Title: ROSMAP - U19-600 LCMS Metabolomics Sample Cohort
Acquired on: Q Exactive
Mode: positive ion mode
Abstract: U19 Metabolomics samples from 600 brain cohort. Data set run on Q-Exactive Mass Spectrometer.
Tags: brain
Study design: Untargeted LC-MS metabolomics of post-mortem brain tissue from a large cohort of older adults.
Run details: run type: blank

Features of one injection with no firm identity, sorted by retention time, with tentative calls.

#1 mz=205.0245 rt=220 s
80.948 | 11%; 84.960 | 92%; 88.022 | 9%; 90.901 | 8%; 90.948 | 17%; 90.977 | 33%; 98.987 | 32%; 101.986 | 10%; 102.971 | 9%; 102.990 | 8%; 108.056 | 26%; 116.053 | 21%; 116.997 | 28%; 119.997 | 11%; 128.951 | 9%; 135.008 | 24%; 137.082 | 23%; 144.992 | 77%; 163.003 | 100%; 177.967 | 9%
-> Reads as inorganic or metal-containing ion. Confidence 0.80.

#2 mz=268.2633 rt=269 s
55.055 | 18% <C4H7+>; 57.071 | 12% <C4H9+>; 57.937 | 6%; 60.045 | 30% <C2H6NO+>; 64.989 | 7%; 69.071 | 52% <C5H9+>; 71.086 | 14% <C5H11+>; 80.949 | 15%; 81.071 | 8% <C6H9+>; 83.086 | 43% <C6H11+>; 85.102 | 8% <C6H13+>; 90.977 | 13%; 95.086 | 9% <C7H11+>; 97.102 | 36% <C7H13+>; 105.107 | 6%; 109.102 | 9% <C8H13+>; 111.117 | 20% <C8H15+>; 112.015 | 6%; 125.133 | 11% <C9H17+>; 127.076 | 8%; 132.988 | 7%; 133.983 | 7%; 226.253 | 49% <C15H32N+ (loss of C2H2O)>; 227.255 | 9%; 246.280 | 6%; 248.279 | 7%; 268.264 | 100% <C17H34NO+ precursor>
-> Tentative composition C17H34NO+. Confidence 0.88.

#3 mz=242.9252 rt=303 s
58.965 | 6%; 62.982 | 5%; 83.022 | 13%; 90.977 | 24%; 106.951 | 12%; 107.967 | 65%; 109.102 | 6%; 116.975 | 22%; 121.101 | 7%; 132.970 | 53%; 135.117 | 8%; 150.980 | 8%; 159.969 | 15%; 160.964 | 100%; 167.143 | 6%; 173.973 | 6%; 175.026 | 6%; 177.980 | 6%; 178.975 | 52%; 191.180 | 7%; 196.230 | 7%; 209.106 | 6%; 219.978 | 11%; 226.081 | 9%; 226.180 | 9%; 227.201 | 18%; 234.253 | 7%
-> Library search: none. No formula scored well.

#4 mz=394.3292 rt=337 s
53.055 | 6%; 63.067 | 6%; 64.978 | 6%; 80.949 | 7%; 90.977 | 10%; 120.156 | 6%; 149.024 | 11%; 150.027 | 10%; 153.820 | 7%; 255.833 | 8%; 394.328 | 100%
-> Tentative composition C22H45NNaO3+. This ion alone may not settle the call.

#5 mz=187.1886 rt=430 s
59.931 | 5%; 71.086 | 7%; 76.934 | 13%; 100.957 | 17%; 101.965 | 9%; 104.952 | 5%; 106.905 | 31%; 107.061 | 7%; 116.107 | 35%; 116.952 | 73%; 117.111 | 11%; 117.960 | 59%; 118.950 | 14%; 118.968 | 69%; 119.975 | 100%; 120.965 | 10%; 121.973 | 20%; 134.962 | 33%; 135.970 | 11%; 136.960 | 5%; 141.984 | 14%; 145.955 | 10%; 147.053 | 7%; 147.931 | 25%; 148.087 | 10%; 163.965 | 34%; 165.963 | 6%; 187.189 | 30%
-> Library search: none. No formula scored well.

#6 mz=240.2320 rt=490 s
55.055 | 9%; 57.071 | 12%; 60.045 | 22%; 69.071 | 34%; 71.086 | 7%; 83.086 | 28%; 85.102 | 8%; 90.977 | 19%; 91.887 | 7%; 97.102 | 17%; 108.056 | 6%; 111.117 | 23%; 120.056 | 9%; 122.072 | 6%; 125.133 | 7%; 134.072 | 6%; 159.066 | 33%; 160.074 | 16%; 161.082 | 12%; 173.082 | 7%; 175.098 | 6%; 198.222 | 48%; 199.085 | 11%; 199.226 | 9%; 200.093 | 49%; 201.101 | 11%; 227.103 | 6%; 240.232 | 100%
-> Composition C15H30NO+; not identified further.

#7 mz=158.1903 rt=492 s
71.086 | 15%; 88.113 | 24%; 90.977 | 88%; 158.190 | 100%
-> Composition C10H24N+; not identified further. This scan alone may not settle the call.

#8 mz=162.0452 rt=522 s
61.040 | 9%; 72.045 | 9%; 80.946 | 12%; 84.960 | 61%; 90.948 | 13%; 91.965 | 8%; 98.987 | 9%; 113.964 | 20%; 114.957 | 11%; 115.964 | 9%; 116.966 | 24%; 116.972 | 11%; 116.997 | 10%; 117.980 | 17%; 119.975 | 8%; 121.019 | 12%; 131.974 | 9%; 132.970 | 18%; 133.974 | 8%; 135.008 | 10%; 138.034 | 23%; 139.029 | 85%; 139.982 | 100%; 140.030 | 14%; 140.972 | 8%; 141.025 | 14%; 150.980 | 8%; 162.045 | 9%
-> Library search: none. No formula scored well. Small ions: 72.045 C3H6NO+.
